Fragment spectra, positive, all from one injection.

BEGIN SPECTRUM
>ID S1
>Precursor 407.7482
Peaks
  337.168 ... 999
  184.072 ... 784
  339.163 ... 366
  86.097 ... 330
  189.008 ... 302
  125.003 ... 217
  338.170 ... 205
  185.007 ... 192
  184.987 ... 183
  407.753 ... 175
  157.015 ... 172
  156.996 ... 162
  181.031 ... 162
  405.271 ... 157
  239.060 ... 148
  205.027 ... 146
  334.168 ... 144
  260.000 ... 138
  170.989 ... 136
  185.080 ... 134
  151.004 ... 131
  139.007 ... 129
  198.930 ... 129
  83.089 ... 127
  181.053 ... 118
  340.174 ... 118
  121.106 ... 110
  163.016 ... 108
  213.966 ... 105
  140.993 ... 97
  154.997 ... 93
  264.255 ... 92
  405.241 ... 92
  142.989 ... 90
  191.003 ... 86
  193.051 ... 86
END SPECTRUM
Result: By mass alone: 86.097 C5H12N+. No formula scored well. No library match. It comes off at 12.9 min.

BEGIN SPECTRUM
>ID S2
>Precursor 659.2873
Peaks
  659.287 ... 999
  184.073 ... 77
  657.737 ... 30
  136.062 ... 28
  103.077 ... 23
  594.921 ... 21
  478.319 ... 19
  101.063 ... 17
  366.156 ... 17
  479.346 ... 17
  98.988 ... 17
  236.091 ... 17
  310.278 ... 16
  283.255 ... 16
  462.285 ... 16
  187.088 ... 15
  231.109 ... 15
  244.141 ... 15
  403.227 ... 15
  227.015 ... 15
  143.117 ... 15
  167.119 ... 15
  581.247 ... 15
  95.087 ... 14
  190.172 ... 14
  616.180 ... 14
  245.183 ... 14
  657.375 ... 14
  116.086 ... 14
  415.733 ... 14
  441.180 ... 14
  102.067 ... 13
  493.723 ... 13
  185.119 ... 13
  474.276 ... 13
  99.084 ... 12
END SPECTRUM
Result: By mass alone: 167.119 C9H15N2O+, 103.077 C5H11O2+, 95.087 C7H11+. No formula scored well. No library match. It comes off at 10.8 min.

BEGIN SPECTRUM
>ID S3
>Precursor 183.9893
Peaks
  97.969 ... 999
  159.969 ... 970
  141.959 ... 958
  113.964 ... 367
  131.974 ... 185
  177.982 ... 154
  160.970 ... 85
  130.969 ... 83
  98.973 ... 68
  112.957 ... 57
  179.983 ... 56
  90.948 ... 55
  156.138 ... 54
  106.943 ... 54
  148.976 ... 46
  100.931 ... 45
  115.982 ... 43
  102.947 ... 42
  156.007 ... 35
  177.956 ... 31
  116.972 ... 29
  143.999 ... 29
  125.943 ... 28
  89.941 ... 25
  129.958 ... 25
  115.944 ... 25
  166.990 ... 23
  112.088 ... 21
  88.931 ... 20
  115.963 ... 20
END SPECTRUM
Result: Likely inorganic or metal-containing ion. (p = 0.80). It comes off at 14.2 min.

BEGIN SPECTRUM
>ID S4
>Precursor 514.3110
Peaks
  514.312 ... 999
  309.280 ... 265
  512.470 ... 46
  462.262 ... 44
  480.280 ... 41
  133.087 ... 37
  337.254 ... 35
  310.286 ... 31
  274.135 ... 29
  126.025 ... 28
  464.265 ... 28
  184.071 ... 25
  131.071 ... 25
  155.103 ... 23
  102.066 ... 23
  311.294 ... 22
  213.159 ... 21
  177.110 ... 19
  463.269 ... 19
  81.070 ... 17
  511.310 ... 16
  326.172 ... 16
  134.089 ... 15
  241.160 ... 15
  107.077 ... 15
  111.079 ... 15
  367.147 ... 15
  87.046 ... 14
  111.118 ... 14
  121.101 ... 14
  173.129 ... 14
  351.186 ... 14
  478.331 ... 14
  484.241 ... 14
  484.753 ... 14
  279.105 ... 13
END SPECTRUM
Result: By mass alone: 133.087 C6H13O3+, 131.071 C6H11O3+, 102.066 C3H8N3O+. No formula scored well. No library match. It comes off at 10.6 min.

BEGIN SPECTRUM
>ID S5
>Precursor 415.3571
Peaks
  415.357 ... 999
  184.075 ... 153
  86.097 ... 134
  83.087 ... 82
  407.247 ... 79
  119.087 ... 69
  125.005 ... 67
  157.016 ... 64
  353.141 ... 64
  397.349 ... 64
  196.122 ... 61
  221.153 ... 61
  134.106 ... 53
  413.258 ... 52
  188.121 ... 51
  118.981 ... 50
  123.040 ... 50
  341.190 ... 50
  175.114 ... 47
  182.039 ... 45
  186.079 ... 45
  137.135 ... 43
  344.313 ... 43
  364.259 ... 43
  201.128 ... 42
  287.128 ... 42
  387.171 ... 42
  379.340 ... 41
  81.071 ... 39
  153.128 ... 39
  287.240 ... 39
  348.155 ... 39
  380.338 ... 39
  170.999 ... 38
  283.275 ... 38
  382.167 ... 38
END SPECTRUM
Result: Losses from the precursor: H2O to 397.349. By mass alone: 119.087 C9H11+, 86.097 C5H12N+, 81.071 C6H9+. No formula scored well. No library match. It comes off at 11.8 min.

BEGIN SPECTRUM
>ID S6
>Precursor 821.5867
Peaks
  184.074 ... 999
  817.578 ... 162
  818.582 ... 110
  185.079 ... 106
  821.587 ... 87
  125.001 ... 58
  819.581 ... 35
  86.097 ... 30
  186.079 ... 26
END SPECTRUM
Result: Best ion formula, uncertain: C47H83NO8P+. It comes off at 12.4 min.

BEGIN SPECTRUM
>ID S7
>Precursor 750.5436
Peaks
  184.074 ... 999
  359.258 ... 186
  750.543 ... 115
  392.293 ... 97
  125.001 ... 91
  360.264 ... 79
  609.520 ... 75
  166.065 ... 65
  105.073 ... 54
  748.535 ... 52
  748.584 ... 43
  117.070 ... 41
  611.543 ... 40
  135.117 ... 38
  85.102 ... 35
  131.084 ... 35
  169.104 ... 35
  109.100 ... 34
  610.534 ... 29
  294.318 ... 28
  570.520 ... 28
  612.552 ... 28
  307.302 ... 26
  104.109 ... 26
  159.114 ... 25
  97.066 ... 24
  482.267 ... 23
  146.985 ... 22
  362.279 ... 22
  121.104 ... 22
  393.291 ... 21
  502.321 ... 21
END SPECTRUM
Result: Fragments: 392.293 C20H43NO4P+, 359.258 C23H35O3+, 184.074 C5H15NO4P+. Best ion formula, uncertain: C43H77NO7P+. Class: Glycerophospholipids. (p = 0.80). It comes off at 12.4 min.

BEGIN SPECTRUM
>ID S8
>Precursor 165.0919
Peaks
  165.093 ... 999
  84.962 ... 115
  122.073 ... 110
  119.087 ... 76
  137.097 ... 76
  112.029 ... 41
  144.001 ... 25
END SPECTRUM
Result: Losses from the precursor: CO to 137.097, CH2O2 to 119.087. Best ion formula, uncertain: C10H13O2+. A better scan would help confirm this. (p = 0.78). It comes off at 9.5 min.

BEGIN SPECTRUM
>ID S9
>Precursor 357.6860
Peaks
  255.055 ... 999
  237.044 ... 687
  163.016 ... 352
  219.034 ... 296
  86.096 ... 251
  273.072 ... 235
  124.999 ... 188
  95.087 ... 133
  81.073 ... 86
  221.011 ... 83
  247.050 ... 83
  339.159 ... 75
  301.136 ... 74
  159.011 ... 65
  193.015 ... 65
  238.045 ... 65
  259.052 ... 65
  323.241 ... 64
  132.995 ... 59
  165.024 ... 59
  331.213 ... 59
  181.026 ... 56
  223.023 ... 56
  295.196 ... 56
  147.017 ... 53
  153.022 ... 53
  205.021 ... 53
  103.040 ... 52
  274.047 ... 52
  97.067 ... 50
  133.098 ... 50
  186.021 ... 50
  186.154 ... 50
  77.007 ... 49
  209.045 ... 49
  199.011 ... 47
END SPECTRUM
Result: By mass alone: 133.098 C5H13N2O2+, 103.040 C4H7O3+, 86.096 C5H12N+. No formula scored well. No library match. It comes off at 8.9 min.

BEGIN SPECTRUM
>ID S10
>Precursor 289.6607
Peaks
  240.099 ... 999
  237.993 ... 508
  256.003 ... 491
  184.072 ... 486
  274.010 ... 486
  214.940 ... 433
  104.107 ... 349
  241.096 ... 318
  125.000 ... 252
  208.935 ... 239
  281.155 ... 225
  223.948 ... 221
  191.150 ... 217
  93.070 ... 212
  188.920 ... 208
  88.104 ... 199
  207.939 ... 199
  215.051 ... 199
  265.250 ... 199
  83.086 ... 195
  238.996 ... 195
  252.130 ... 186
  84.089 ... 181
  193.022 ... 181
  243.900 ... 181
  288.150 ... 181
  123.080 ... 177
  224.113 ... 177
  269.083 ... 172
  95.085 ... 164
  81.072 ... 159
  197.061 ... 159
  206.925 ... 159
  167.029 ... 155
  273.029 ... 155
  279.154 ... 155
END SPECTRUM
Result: By mass alone: 83.086 C6H11+. No formula scored well. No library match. It comes off at 8.6 min.

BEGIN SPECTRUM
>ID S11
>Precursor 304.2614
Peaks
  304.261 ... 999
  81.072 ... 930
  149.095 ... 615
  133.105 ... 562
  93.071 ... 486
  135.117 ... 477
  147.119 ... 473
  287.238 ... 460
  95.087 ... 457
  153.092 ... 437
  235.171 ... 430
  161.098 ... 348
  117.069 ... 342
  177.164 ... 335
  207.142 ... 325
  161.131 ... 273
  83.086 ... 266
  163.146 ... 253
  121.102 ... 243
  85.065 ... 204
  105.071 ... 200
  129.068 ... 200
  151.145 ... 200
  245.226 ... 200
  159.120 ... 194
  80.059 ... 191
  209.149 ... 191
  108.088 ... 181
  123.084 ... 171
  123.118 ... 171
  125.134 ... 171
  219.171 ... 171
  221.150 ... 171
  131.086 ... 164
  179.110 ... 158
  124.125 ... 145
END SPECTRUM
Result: The ion is C18H35NNaO+. This ion alone may not settle the call. It comes off at 10.3 min.

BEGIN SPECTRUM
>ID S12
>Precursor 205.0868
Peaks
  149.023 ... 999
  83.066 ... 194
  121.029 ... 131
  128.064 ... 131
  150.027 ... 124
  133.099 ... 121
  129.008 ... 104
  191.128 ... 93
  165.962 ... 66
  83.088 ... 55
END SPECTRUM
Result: Best ion formula, uncertain: C12H13O3+. This spectrum alone may not be enough to confirm it. It comes off at 9.0 min.

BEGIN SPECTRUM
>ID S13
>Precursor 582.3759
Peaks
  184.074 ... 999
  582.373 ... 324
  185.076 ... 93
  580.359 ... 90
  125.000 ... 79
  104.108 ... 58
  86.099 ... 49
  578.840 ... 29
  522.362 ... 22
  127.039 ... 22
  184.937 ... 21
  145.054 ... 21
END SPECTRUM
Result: Fragments: 184.074 C5H15NO4P+, 125.000 C2H6O4P+. Likely formula C28H56NO9P ([M+H]+, ion C28H57NO9P+). Class: Glycerophospholipids. (p = 0.84). It comes off at 8.6 min.

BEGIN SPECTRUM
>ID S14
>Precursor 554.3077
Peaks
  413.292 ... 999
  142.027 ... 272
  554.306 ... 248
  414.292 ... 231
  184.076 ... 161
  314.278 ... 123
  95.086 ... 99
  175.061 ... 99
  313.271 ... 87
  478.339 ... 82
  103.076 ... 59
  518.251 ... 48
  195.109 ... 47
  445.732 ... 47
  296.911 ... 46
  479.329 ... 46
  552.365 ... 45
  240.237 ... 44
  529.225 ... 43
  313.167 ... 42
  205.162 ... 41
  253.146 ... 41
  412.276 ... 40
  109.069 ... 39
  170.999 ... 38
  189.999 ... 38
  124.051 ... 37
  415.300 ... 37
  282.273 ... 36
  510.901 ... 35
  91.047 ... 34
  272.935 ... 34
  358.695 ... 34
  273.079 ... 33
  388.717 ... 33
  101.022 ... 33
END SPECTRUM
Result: Losses from the precursor: C2H8NO4P to 413.292. Fragments: 413.292 C23H41O6+, 184.076 C12H10NO+, 142.027 C2H9NO4P+, 95.086 C7H11+. Best ion formula, uncertain: C25H49NO10P+. Class: Glycerophospholipids. (p = 0.77). It comes off at 8.5 min.

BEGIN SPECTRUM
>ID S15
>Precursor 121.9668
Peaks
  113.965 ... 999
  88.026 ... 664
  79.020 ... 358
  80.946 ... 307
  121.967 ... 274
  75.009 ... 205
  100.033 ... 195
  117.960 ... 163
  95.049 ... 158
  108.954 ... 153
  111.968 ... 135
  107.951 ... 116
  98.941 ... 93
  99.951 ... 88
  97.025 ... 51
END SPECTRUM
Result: Likely inorganic or metal-containing ion. A better scan would help confirm this. (p = 0.78). It comes off at 14.2 min.

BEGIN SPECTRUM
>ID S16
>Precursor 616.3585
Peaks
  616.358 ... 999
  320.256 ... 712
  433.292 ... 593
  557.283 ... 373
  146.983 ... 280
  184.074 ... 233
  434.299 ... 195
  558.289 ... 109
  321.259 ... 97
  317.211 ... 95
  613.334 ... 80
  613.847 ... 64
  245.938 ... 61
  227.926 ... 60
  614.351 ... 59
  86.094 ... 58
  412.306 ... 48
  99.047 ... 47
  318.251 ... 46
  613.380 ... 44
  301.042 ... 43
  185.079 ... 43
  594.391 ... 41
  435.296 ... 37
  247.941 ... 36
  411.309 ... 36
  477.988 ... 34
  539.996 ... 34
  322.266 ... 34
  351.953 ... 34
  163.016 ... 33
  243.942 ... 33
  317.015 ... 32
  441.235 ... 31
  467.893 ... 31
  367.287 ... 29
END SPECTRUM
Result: Likely the lipid PC 21:1;O (C29H56NO9P, [M+Na]+). It comes off at 8.9 min.

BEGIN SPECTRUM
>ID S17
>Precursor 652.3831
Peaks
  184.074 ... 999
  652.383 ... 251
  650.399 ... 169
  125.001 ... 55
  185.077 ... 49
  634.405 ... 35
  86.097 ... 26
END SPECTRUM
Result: Best ion formula, uncertain: C31H59NO11P+. It comes off at 8.6 min.

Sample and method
Organism or sample type: Mus musculus
MS platform: maXis 4G
Preparation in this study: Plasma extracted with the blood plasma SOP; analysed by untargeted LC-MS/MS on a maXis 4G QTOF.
Group: germ-free mouse
Title: Nobel twin study blood plasma
